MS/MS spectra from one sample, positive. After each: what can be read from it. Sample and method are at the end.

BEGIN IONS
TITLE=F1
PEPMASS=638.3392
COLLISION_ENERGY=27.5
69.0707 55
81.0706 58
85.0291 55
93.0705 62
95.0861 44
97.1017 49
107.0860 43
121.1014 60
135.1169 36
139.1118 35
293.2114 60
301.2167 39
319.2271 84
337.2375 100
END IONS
Formula candidates: C29H52NO14+ 0.54. If right, neutral C29H48O14, [M+NH4]+. Under C29H52NO14+: assigned ions: 337.2375 C20H33O4+, 319.2271 C20H31O3+, 301.2167 C20H29O2+, 293.2114 C18H29O3+, 139.1118 C9H15O+, 135.1169 C10H15+, 121.1014 C9H13+, 107.0860 C8H11+, 97.1017 C7H13+, 95.0861 C7H11+, 93.0705 C7H9+, 85.0291 C4H5O2+, 81.0706 C6H9+, 69.0707 C5H9+.

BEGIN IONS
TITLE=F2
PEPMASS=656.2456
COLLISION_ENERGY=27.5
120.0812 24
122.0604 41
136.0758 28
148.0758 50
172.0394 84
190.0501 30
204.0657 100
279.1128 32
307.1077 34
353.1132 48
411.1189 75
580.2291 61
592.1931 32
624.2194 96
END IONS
By mass alone: 148.0758 C9H10NO+, 136.0758 C8H10NO+, 122.0604 C7H8NO+, 120.0812 C8H10N+. Commonly read as 136.0758 (tyrosine immonium), 120.0812 (phenylalanine immonium), though other structures fit.

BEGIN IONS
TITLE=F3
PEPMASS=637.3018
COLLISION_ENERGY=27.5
444.1923 3 C26H26N3O4+ (loss of C11H15NO2)
445.2003 9 C26H27N3O4+•
458.2102 10
459.2180 7 C29H31O5+ (loss of C8H10N4O)
460.2293 6 C32H30NO2+ (loss of C5H11N3O4)
461.1920 4 C35H25O+ (loss of C2H16N4O5)
475.2223 4
503.2046 7
517.2220 5 C29H31N3O6+•
518.2303 5 C29H32N3O6+ (loss of C8H9N)
563.2289 18
578.2508 7
605.2769 15 C36H37N4O5+ (loss of CH4O)
637.3026 100 C37H41N4O6+ precursor
END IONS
Ion C37H41N4O6+, likely [M+H]+ of C37H40N4O6; structure open. Class: Tetrapyrroles and derivatives. Estimated probability 0.88.
Chance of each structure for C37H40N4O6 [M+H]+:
C=CC1=C(C)C2=CC3=NC(=C(CC(=O)OC)C4=NC(=CC5=NC(=CC1=N2)C(C)=C5CC)C(C)=C4C(=O)OC)C(CCC(=O)OC)C3C, p=17%
C=Cc1c2[nH]c(c1C)C=C1NC(=C3c4[nH]c(c(C)c4C(=O)C3C(=O)OC)C=c3[nH]c(c(C=O)c3CC)=C2)C(CCC(=O)OCC)C1C, p=9%
other, p=74%

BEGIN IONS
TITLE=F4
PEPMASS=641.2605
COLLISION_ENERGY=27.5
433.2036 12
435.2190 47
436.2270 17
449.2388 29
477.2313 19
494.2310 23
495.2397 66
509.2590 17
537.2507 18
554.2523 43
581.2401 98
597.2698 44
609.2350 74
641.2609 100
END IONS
Precursor loses CH4O to 609.2350, C2H4O2 to 581.2401.

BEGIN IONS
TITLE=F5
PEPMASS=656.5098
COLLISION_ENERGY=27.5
57.0708 58 C4H9+
67.0551 73 C5H7+
69.0706 59 C5H9+
71.0864 43 C5H11+
79.0549 48 C6H7+
81.0706 77 C6H9+
91.0549 44 C7H7+
93.0704 45 C7H9+
95.0861 63 C7H11+
97.0654 86 C6H9O+
109.1016 30 C8H13+
273.1849 45 C18H25O2+
313.2735 100
507.4047 55 C31H55O5+ (loss of C6H15NO3)
END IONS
Ion C37H70NO8+, likely [M+NH4]+ of C37H66O8; structure open. Class: Fatty Acyls. Estimated probability 0.99.
Chance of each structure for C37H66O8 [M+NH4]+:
CCCCCCCCCCCCCCCC(=O)OCC(O)COC(=O)CC=CCC1C(O)CC(O)C1C=CC(O)CCCCC, p=8%
Bullatalicin, CCCCCCCCCCC(O)C1CCC(C(O)CCC(O)C2CCC(CCCCCCCC(O)CC3=CC(C)OC3=O)O2)O1, p=4%
other, p=88%

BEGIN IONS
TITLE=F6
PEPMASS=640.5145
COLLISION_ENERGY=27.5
55.0551 23 C4H7+
67.0551 23 C5H7+
79.0549 20 C6H7+
81.0706 19 C6H9+
83.0862 16 C6H11+
97.1017 30 C7H13+
107.0859 26 C8H11+
125.0963 28 C8H13O+
189.1121 15 C9H17O4+
227.1278 100 C12H19O4+
275.2007 26 C18H27O2+
313.2737 35
349.2373 26
587.4672 32 C37H63O5+ (loss of 2 H2O + NH3)
END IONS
Ion formula probably C37H70NO7+.

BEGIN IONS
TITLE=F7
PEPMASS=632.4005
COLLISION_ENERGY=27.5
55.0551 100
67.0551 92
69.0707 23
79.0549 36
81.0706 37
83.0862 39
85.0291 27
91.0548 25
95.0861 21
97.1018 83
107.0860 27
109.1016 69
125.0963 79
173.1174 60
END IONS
By mass alone: 173.1174 C9H17O3+, 125.0963 C8H13O+, 109.1016 C8H13+, 107.0860 C8H11+, 97.1018 C7H13+, 95.0861 C7H11+, 91.0548 C7H7+, 85.0291 C4H5O2+, 83.0862 C6H11+, 81.0706 C6H9+, 79.0549 C6H7+. Commonly read as 91.0548 (benzyl or tropylium), though other structures fit.

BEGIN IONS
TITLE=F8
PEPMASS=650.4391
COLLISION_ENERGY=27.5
60.0817 7 C3H10N+
71.0738 3
86.0971 31 C5H12N+
98.9847 3
125.0001 21 C2H6O4P+
184.0734 100 C5H15NO4P+
650.4394 10 C33H65NO9P+ precursor
END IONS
Likely the lipid PC 25:1;O (C33H65NO9P, [M]+). Estimated probability 0.70.

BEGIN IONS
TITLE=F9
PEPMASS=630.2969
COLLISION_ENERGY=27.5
93.0705 27 C7H9+
121.0651 65 C8H9O+
127.0392 38 C6H7O3+
147.1170 31 C11H15+
149.0598 32 C9H9O2+
175.1119 27 C12H15O+
193.1225 28 C12H17O2+
209.0810 82 C11H13O4+
217.1225 60 C14H17O2+
235.1331 56 C14H19O3+
253.1437 100 C14H21O4+
271.1542 41 C14H23O5+
397.1855 47
415.1964 56
END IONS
Ion formula probably C26H48NO16+. Estimated probability 0.81.
Chance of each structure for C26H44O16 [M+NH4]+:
CC(CC=CCC(C)C(CC(=O)O)OC1OC(CO)C(O)C(O)C1O)C(CC(=O)O)OC1OC(CO)C(O)C(O)C1O, p=31%
OCC1OC(OC2CC3C(O)CC(O)CC3OC2C2CC(O)C(O)C(O)C2)C(OC2OCC(O)C(O)C2O)C(O)C1O, p=3%
other, p=66%

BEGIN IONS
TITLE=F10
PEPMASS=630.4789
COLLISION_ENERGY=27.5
57.0708 33 C4H9+
71.0863 25 C5H11+
73.0656 9 C4H9O+
85.1018 19 C6H13+
87.0448 8 C4H7O2+
89.0604 100 C4H9O2+
117.0914 7 C6H13O2+
133.0862 55 C6H13O3+
155.1791 6 C11H23+
177.1123 26 C8H17O4+
243.2321 10 C15H31O2+
287.2577 7
613.4521 10
630.4821 5 C31H68NO11+ precursor
END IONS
Tentatively CCCCCCCCCCCOCCOCCOCCOCCOCCOCCOCCOCCOCCOCCO or a related isomer (C31H64O11, [M+NH4]+). Class: Organooxygen compounds. Estimated probability 0.59.
Chance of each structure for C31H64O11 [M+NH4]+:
CCCCCCCCCCCOCCOCCOCCOCCOCCOCCOCCOCCOCCOCCO, p=59%
other, p=41%

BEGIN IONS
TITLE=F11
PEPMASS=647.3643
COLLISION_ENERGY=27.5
67.0551 30 C5H7+
69.0707 35 C5H9+
79.0550 20 C6H7+
81.0706 100 C6H9+
85.0291 25 C4H5O2+
93.0705 45 C7H9+
95.0861 81 C7H11+
107.0859 50 C8H11+
109.1016 34 C8H13+
121.1015 30 C9H13+
123.1171 47 C9H15+
127.0392 43 C6H7O3+
149.1326 49 C11H17+
305.2476 49 C20H33O2+
END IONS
Ion formula probably C32H55O13+. Estimated probability 0.87.

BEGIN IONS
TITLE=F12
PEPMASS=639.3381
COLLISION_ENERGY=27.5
67.0551 28 C5H7+
79.0549 26 C6H7+
81.0342 100 C5H5O+
81.0706 31 C6H9+
83.0862 22 C6H11+
85.0291 24 C4H5O2+
91.0549 32 C7H7+
95.0497 25 C6H7O+
105.0704 25 C8H9+
119.0858 21 C9H11+
193.1224 41 C12H17O2+
211.1329 60 C12H19O3+
267.1591 24 C15H23O4+
639.3380 55 C33H51O12+ precursor
END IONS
Ion formula probably C33H51O12+. Estimated probability 0.81.

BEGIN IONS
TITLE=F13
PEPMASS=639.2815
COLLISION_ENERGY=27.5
405.2079 8
420.2311 4
421.2406 4 C28H29N4+
433.1960 3 C34H25+
465.2288 32
479.2441 6 C29H35O6+ (loss of C7H4N4O)
480.2527 3
503.2448 20
521.2560 13
537.2512 6 C32H33N4O4+ (loss of C4H6O3)
565.2447 42 C33H33N4O5+ (loss of C3H6O2)
580.2680 13
607.2557 12 C35H35N4O6+ (loss of CH4O)
639.2813 100 C36H39N4O7+ precursor
END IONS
Ion formula probably C36H39N4O7+. Estimated probability 0.61.

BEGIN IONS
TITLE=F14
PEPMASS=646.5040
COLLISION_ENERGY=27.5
67.0551 100 C5H7+
79.0550 75 C6H7+
81.0706 90 C6H9+
91.0548 81 C7H7+
93.0705 97 C7H9+
95.0861 67 C7H11+
105.0704 77 C8H9+
107.0860 49 C8H11+
119.0859 70 C9H11+
133.1013 64 C10H13+
147.1170 39 C11H15+
259.2058 58 C18H27O+
333.2421 50
335.2583 74 C21H35O3+
END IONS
Ion formula probably C39H68NO6+.

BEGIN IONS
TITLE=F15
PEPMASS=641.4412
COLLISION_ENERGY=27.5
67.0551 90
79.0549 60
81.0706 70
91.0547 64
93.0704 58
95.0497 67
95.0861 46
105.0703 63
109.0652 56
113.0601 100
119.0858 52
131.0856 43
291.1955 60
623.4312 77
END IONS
By mass alone: 131.0856 C10H11+, 119.0858 C9H11+, 113.0601 C6H9O2+, 109.0652 C7H9O+, 105.0703 C8H9+, 95.0861 C7H11+, 95.0497 C6H7O+, 93.0704 C7H9+, 91.0547 C7H7+, 81.0706 C6H9+, 79.0549 C6H7+. Commonly read as 91.0547 (benzyl or tropylium), though other structures fit.

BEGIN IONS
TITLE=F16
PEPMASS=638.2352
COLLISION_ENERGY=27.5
120.0812 11 C8H10N+
148.0758 19 C9H10NO+
265.0973 10 C16H13N2O2+
279.1134 13 C17H15N2O2+
319.2270 10
335.1025 12
337.2374 11
339.1341 45 C19H19N2O4+
355.1290 13 C19H19N2O5+
367.1293 27 C20H19N2O5+
530.1923 10 C29H28N3O7+ (loss of C3H8O4)
562.2190 31 C30H32N3O8+ (loss of C2H4O3)
574.1827 15 C30H28N3O9+ (loss of C2H8O2)
606.2087 100 C31H32N3O10+ (loss of CH4O)
END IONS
Ion formula probably C32H36N3O11+. Estimated probability 0.59.

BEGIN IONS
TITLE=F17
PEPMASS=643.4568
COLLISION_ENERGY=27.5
67.0551 78 C5H7+
79.0549 43 C6H7+
81.0706 57 C6H9+
91.0548 35 C7H7+
93.0705 44 C7H9+
95.0497 53 C6H7O+
95.0861 35 C7H11+
109.0652 60 C7H9O+
113.0601 33 C6H9O2+
135.0806 45 C9H11O+
273.1852 39 C18H25O2+
291.1955 100
335.2580 69
625.4468 39 C39H61O6+ (loss of H2O)
END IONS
Ion formula probably C39H63O7+. Estimated probability 0.89.

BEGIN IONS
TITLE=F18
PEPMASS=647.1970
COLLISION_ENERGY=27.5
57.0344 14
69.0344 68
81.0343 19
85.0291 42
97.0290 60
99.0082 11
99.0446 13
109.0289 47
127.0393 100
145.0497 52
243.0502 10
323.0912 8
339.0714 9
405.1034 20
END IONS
By mass alone: 127.0393 C6H7O3+, 109.0289 C6H5O2+, 99.0446 C5H7O2+, 99.0082 C4H3O3+, 97.0290 C5H5O2+, 85.0291 C4H5O2+, 81.0343 C5H5O+.

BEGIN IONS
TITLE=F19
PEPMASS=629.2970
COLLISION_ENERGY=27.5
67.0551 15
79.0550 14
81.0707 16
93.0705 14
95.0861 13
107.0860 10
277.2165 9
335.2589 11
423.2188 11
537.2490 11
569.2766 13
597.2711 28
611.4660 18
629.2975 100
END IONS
Precursor loses C2H4O2 to 569.2766. By mass alone: 107.0860 C8H11+, 95.0861 C7H11+, 93.0705 C7H9+, 81.0707 C6H9+, 79.0550 C6H7+.

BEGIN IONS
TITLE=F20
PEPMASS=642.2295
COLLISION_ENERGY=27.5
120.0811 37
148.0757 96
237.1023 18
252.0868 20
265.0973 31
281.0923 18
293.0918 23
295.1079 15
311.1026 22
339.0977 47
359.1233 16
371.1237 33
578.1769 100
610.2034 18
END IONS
By mass alone: 148.0757 C9H10NO+, 120.0811 C8H10N+. Commonly read as 120.0811 (phenylalanine immonium), though other structures fit.

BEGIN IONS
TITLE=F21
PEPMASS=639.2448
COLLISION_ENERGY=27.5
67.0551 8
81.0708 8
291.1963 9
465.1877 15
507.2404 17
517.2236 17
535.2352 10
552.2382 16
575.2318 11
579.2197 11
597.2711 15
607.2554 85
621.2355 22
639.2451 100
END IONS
Ion formula probably C35H35N4O8+.

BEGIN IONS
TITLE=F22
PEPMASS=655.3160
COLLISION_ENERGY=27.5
55.0551 18 C4H7+
57.0708 23 C4H9+
83.0498 100 C5H7O+
129.0701 13 C10H9+
147.1170 14 C11H15+
175.0156 48 C6H8O4P+
181.0261 87 C5H10O5P+
227.0469 29 C10H12O4P+
257.0577 10 C11H14O5P+
313.1199 53
369.1825 21
543.1910 27 C25H37O9P2+ (loss of C8H16)
599.2535 86 C29H45O9P2+ (loss of C4H8)
655.3173 98 C33H53O9P2+ precursor
END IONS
Ion formula probably C33H53O9P2+. Estimated probability 0.66.
Chance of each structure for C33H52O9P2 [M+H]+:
CC(C)(C)c1ccc(OP(=O)(O)OCC2(CO)COP(=O)(Oc3ccc(C(C)(C)C)cc3C(C)(C)C)OC2)c(C(C)(C)C)c1 (in silico), p=13%
other, p=87%

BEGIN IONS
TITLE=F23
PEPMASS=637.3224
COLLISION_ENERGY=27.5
55.0551 32 C4H7+
67.0551 53 C5H7+
79.0550 49 C6H7+
81.0342 100 C5H5O+
81.0706 57 C6H9+
91.0548 59 C7H7+
93.0706 50 C7H9+
95.0498 40 C6H7O+
105.0705 31 C8H9+
107.0860 30 C8H11+
211.1333 33 C12H19O3+
457.2593 47 C27H37O6+ (loss of C6H12O6)
475.2694 95 C27H39O7+ (loss of C6H10O5)
637.3211 78 C33H49O12+ precursor
END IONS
Ion formula probably C33H49O12+. Estimated probability 0.78.

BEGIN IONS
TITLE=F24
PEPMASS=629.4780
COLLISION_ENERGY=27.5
67.0551 65 C5H7+
71.0864 41 C5H11+
79.0550 67 C6H7+
81.0706 73 C6H9+
91.0548 42 C7H7+
93.0705 84 C7H9+
95.0861 56 C7H11+
105.0704 34 C8H9+
107.0861 40 C8H11+
179.1432 65 C12H19O+
277.2165 49 C18H29O2+
335.2583 50 C21H35O3+
351.2531 40 C21H35O4+
611.4665 100
END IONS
Ion formula C39H65O6+; adduct and structure open. Class: Glycerolipids. Estimated probability 0.99.

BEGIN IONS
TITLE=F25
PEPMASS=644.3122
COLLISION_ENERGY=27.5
61.0293 8 C2H5O2+
79.0549 7 C6H7+
81.0342 33 C5H5O+
81.0706 9 C6H9+
83.0862 13 C6H11+
85.0291 16 C4H5O2+
91.0548 9 C7H7+
95.0497 13 C6H7O+
147.1170 7 C11H15+
175.1120 8 C12H15O+
193.1225 34 C12H17O2+
211.1329 27 C12H19O3+
267.1592 14 C15H23O4+
285.1696 100
END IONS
Ion C27H50NO16+, likely [M+NH4]+ of C27H46O16; structure open. Estimated probability 0.99.

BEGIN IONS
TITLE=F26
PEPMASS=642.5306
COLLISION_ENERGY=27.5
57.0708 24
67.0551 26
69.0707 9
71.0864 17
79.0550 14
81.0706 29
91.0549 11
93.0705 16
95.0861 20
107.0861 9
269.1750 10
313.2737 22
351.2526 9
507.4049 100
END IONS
By mass alone: 107.0861 C8H11+, 95.0861 C7H11+, 93.0705 C7H9+, 91.0549 C7H7+, 81.0706 C6H9+, 79.0550 C6H7+.

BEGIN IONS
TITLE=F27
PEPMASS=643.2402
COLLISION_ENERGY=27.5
67.0551 21 C5H7+
81.0706 17 C6H9+
91.0548 15 C7H7+
93.0705 15 C7H9+
95.0861 15 C7H11+
439.1359 14 C31H19O3+
441.1927 37
453.1522 15
467.1718 25
468.1788 16 C24H26N3O7+ (loss of C10H9NO2)
496.1717 16 C25H26N3O8+ (loss of C9H9NO)
555.2241 29 C31H31N4O6+ (loss of C3H4O3)
583.2191 100 C32H31N4O7+ (loss of C2H4O2)
643.2394 88 C34H35N4O9+ precursor
END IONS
Ion formula probably C34H35N4O9+. Estimated probability 0.81.

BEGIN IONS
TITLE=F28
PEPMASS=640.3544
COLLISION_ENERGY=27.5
69.0708 44 C5H9+
81.0706 89 C6H9+
93.0705 51 C7H9+
95.0861 66 C7H11+
105.0704 29 C8H9+
107.0860 43 C8H11+
109.1016 49 C8H13+
121.1015 46 C9H13+
123.1171 67 C9H15+
135.1170 36 C10H15+
147.1169 30 C11H15+
303.2320 100 C20H31O2+
321.2424 75
339.2529 43
END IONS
Ion C29H54NO14+, likely [M+NH4]+ of C29H50O14; structure open. Estimated probability 0.85.

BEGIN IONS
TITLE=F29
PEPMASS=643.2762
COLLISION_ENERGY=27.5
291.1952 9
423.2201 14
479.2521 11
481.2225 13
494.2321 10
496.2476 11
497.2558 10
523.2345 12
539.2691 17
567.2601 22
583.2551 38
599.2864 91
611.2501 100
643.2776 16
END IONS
Ion formula probably C35H39N4O8+. This spectrum alone may not be enough to confirm it.

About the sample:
Organism listed for the study: Canna indica
Acquired on: Q Exactive
Dataset: Reference metabolome of Canna indica, several tissues, redundant spectra removed
